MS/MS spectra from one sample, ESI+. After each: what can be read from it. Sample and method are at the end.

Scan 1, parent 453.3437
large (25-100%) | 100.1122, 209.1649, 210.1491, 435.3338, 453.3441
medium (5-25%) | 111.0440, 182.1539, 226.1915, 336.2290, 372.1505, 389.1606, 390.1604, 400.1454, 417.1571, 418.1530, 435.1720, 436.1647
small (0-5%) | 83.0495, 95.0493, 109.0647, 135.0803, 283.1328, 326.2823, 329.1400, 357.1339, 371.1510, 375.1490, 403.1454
Composition C24H45N4O4+; not identified further. A better scan would help confirm this. Confidence 0.96. It comes off at 4.6 min.
Fragment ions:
- m/z 83.0495 C5H7O+
- m/z 95.0493 C6H7O+
- m/z 100.1122 C6H14N+
- m/z 109.0647 C7H9O+
- m/z 111.0440 C6H7O2+
- m/z 135.0803 C9H11O+
- m/z 182.1539 C11H20NO+
- m/z 209.1649 C12H21N2O+
- m/z 210.1491 C12H20NO2+
- m/z 226.1915 C12H24N3O+
- m/z 336.2290 C18H30N3O3+
- m/z 435.3338 C24H43N4O3+ loss of H2O
- m/z 453.3441 C24H45N4O4+ precursor

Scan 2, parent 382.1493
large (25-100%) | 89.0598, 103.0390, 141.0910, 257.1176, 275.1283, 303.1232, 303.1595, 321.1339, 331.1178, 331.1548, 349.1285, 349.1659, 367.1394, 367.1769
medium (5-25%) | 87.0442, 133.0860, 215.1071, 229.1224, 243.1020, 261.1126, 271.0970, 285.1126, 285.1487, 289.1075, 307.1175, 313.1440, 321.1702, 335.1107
Likely calcium adduct ion: CaC13H27N4O5Na+. Confidence 0.69. It comes off at 4.9 min.

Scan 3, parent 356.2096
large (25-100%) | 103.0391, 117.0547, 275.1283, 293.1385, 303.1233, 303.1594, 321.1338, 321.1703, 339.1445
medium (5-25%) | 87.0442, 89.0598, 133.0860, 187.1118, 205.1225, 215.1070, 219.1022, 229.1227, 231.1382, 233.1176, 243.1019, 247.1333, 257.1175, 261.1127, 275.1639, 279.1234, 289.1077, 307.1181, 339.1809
By mass alone: 133.0860 C6H13O3+, 117.0547 C5H9O3+, 103.0391 C4H7O3+, 89.0598 C4H9O2+, 87.0442 C4H7O2+. Often a marker: 89.0598 (polyethylene glycol unit); isomers are possible. It comes off at 5.4 min.

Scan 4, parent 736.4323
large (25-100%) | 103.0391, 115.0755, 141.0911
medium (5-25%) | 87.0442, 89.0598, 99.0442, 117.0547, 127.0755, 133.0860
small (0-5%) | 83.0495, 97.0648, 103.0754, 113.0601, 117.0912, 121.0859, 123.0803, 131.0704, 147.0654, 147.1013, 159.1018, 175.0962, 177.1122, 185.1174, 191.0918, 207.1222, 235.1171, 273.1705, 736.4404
By mass alone: 141.0911 C8H13O2+, 133.0860 C6H13O3+, 127.0755 C7H11O2+, 117.0547 C5H9O3+, 115.0755 C6H11O2+, 103.0391 C4H7O3+, 99.0442 C5H7O2+, 89.0598 C4H9O2+, 87.0442 C4H7O2+. Often a marker: 89.0598 (polyethylene glycol unit); isomers are possible. Ranked ion formulas (unconfirmed): C32H66NO17+ 0.42. It comes off at 6.3 min.

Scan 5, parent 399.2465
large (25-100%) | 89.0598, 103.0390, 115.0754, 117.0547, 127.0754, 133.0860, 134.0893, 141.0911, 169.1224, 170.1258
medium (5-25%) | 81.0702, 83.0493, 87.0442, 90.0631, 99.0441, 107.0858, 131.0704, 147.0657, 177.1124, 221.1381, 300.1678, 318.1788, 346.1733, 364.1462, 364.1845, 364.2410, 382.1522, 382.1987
By mass alone: 169.1224 C10H17O2+, 147.0657 C6H11O4+, 141.0911 C8H13O2+, 133.0860 C6H13O3+, 131.0704 C6H11O3+, 127.0754 C7H11O2+, 117.0547 C5H9O3+, 115.0754 C6H11O2+, 107.0858 C8H11+, 103.0390 C4H7O3+, 99.0441 C5H7O2+, 89.0598 C4H9O2+, 87.0442 C4H7O2+, 83.0493 C5H7O+, 81.0702 C6H9+. Often a marker: 133.0860 (polyethylene glycol unit), 89.0598 (polyethylene glycol unit); isomers are possible. It comes off at 6.4 min.

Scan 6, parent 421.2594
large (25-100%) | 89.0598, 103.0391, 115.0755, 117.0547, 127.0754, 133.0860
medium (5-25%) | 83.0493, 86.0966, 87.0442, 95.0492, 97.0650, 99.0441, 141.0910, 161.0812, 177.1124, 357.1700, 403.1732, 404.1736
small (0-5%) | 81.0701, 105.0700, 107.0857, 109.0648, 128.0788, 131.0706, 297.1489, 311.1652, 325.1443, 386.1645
By mass alone: 161.0812 C7H13O4+, 141.0910 C8H13O2+, 133.0860 C6H13O3+, 127.0754 C7H11O2+, 117.0547 C5H9O3+, 115.0755 C6H11O2+, 103.0391 C4H7O3+, 99.0441 C5H7O2+, 97.0650 C6H9O+, 95.0492 C6H7O+, 89.0598 C4H9O2+, 87.0442 C4H7O2+, 86.0966 C5H12N+, 83.0493 C5H7O+. Often a marker: 133.0860 (polyethylene glycol unit), 89.0598 (polyethylene glycol unit); isomers are possible. Ranked ion formulas (unconfirmed): C24H37O6+ 0.39. It comes off at 6.5 min.

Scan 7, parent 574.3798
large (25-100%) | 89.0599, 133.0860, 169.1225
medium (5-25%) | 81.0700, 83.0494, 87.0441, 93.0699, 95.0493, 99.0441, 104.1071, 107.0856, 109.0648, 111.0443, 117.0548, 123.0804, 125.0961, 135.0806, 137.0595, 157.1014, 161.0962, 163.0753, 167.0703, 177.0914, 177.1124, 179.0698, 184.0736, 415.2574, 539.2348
Best ion formula, uncertain: C26H56NO12+. The call may need more than this one scan. Confidence 0.62. It comes off at 6.5 min.
Fragment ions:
- m/z 81.0700 C6H9+
- m/z 83.0494 C5H7O+
- m/z 87.0441 C4H7O2+
- m/z 89.0599 C4H9O2+
- m/z 93.0699 C7H9+
- m/z 95.0493 C6H7O+
- m/z 99.0441 C5H7O2+
- m/z 107.0856 C8H11+
- m/z 109.0648 C7H9O+
- m/z 111.0443 C6H7O2+
- m/z 117.0548 C5H9O3+
- m/z 123.0804 C8H11O+
- m/z 125.0961 C8H13O+
- m/z 133.0860 C6H13O3+
- m/z 135.0806 C9H11O+
- m/z 137.0595 C8H9O2+
- m/z 157.1014 C12H13+
- m/z 161.0962 C11H13O+
- m/z 163.0753 C10H11O2+
- m/z 167.0703 C9H11O3+
- m/z 169.1225 C10H17O2+
- m/z 177.0914 C11H13O2+
- m/z 177.1124 C8H17O4+
- m/z 179.0698 C10H11O3+
- m/z 184.0736 C9H12O4+•

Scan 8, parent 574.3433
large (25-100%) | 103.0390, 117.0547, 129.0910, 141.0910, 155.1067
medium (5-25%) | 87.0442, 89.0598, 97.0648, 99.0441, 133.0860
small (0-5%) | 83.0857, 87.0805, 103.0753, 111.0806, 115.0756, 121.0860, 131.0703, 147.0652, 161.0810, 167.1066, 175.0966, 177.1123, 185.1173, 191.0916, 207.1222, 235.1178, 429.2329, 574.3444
C25H52NO13+; most likely C25H48O13 as [M+NH4]+. No structure assigned. Class: Carboxylic acids and derivatives. A better scan would help confirm this. Confidence 0.92. It comes off at 6.6 min.
Fragment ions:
- m/z 87.0442 C4H7O2+
- m/z 89.0598 C4H9O2+
- m/z 97.0648 C6H9O+
- m/z 99.0441 C5H7O2+
- m/z 103.0390 C4H7O3+
- m/z 117.0547 C5H9O3+
- m/z 129.0910 C7H13O2+
- m/z 131.0703 C6H11O3+
- m/z 133.0860 C6H13O3+
- m/z 141.0910 C8H13O2+
- m/z 147.0652 C6H11O4+
- m/z 155.1067 C9H15O2+
- m/z 161.0810 C7H13O4+
- m/z 574.3444 C25H52NO13+ precursor
Structure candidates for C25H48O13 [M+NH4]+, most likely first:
- COC(=O)COCCOCCOCCOCCOCCOCCOCCOCCOCC(=O)OC(C)(C)C 0.10
- none of these 0.90

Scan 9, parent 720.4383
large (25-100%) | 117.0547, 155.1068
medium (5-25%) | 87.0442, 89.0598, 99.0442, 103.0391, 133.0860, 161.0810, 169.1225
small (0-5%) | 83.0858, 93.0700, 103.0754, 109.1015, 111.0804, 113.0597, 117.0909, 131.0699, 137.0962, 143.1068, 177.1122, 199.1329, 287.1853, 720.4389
Best ion formula, uncertain: C32H66NO16+. The call may need more than this one scan. Confidence 0.50. It comes off at 7.2 min.
Fragment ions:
- m/z 87.0442 C4H7O2+
- m/z 89.0598 C4H9O2+
- m/z 99.0442 C5H7O2+
- m/z 103.0391 C4H7O3+
- m/z 117.0547 C5H9O3+
- m/z 133.0860 C6H13O3+
- m/z 155.1068 C9H15O2+
- m/z 161.0810 C7H13O4+
- m/z 169.1225 C10H17O2+
- m/z 720.4389 C32H66NO16+ precursor

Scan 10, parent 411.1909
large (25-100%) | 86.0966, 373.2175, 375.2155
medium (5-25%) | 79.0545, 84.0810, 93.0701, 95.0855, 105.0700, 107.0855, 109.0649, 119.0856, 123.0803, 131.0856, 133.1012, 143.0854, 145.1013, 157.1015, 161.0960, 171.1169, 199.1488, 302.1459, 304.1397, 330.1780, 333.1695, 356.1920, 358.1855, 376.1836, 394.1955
Mass differences fit HCl to 375.2155. By mass alone: 171.1169 C13H15+, 157.1015 C12H13+, 145.1013 C11H13+, 143.0854 C11H11+, 133.1012 C10H13+, 131.0856 C10H11+, 123.0803 C8H11O+, 119.0856 C9H11+, 109.0649 C7H9O+, 107.0855 C8H11+, 105.0700 C8H9+, 95.0855 C7H11+, 93.0701 C7H9+, 86.0966 C5H12N+, 84.0810 C5H10N+, 79.0545 C6H7+. Often a marker: 86.0966 (leucine or isoleucine immonium); isomers are possible. It comes off at 7.2 min.

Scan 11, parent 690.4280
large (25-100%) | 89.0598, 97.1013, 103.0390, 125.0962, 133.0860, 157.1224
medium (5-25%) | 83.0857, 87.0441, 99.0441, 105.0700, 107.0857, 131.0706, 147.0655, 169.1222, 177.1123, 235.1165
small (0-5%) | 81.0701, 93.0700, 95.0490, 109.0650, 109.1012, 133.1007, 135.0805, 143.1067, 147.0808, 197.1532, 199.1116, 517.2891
C31H64NO15+; most likely C31H60O15 as [M+NH4]+. No structure assigned. Class: Carboxylic acids and derivatives. A better scan would help confirm this. Confidence 0.89. It comes off at 7.9 min.
Fragment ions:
- m/z 81.0701 C6H9+
- m/z 83.0857 C6H11+
- m/z 87.0441 C4H7O2+
- m/z 89.0598 C4H9O2+
- m/z 93.0700 C7H9+
- m/z 95.0490 C6H7O+
- m/z 97.1013 C7H13+
- m/z 99.0441 C5H7O2+
- m/z 103.0390 C4H7O3+
- m/z 105.0700 C8H9+
- m/z 107.0857 C8H11+
- m/z 109.0650 C7H9O+
- m/z 109.1012 C8H13+
- m/z 125.0962 C8H13O+
- m/z 131.0706 C6H11O3+
- m/z 133.0860 C6H13O3+
- m/z 133.1007 C10H13+
- m/z 135.0805 C9H11O+
- m/z 147.0655 C6H11O4+
- m/z 157.1224 C9H17O2+
- m/z 169.1222 C10H17O2+
- m/z 177.1123 C8H17O4+
- m/z 197.1532 C12H21O2+
- m/z 199.1116 C14H15O+

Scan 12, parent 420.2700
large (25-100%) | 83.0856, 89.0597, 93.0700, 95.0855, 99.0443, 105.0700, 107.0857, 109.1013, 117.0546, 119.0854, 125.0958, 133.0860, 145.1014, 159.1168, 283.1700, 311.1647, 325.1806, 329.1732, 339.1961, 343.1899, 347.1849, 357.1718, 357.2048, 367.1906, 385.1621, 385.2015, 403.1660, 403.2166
By mass alone: 159.1168 C12H15+, 145.1014 C11H13+, 133.0860 C6H13O3+, 125.0958 C8H13O+, 119.0854 C9H11+, 117.0546 C5H9O3+, 109.1013 C8H13+, 107.0857 C8H11+, 105.0700 C8H9+, 99.0443 C5H7O2+, 95.0855 C7H11+, 93.0700 C7H9+, 89.0597 C4H9O2+, 83.0856 C6H11+. Often a marker: 133.0860 (polyethylene glycol unit), 89.0597 (polyethylene glycol unit); isomers are possible. It comes off at 8.3 min.

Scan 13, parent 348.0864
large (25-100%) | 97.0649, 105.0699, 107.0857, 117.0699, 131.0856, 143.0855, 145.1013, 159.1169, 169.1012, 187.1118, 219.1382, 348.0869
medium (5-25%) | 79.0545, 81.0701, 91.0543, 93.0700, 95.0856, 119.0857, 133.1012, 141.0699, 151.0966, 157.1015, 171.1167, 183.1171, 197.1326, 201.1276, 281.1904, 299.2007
By mass alone: 157.1015 C12H13+, 151.0966 C6H15O4+, 145.1013 C11H13+, 143.0855 C11H11+, 141.0699 C11H9+, 133.1012 C10H13+, 131.0856 C10H11+, 119.0857 C9H11+, 117.0699 C9H9+, 107.0857 C8H11+, 105.0699 C8H9+, 97.0649 C6H9O+, 95.0856 C7H11+, 93.0700 C7H9+, 91.0543 C7H7+, 81.0701 C6H9+, 79.0545 C6H7+. Often a marker: 91.0543 (benzyl or tropylium); isomers are possible. Ranked ion formulas (unconfirmed): C15H23ClNO2S2+ 0.26. It comes off at 10.6 min.

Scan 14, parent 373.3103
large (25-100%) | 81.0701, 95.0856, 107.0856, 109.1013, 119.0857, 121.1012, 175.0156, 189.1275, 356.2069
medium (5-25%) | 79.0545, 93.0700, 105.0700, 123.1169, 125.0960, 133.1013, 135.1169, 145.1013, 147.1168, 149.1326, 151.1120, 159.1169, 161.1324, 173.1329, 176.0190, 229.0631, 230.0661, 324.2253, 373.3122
Composition C25H41O2+; not identified further. Confidence 1.00. It comes off at 10.7 min.
Fragment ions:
- m/z 79.0545 C6H7+
- m/z 81.0701 C6H9+
- m/z 93.0700 C7H9+
- m/z 95.0856 C7H11+
- m/z 105.0700 C8H9+
- m/z 107.0856 C8H11+
- m/z 109.1013 C8H13+
- m/z 119.0857 C9H11+
- m/z 121.1012 C9H13+
- m/z 123.1169 C9H15+
- m/z 125.0960 C8H13O+
- m/z 133.1013 C10H13+
- m/z 135.1169 C10H15+
- m/z 145.1013 C11H13+
- m/z 147.1168 C11H15+
- m/z 149.1326 C11H17+
- m/z 151.1120 C10H15O+
- m/z 159.1169 C12H15+
- m/z 161.1324 C12H17+
- m/z 173.1329 C13H17+
- m/z 189.1275 C13H17O+
- m/z 373.3122 C25H41O2+ precursor

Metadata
Source given for the study: Ocean Environmental Samples
Acquired on: Q Exactive
Sample metadata: method: Q Exactive
Title: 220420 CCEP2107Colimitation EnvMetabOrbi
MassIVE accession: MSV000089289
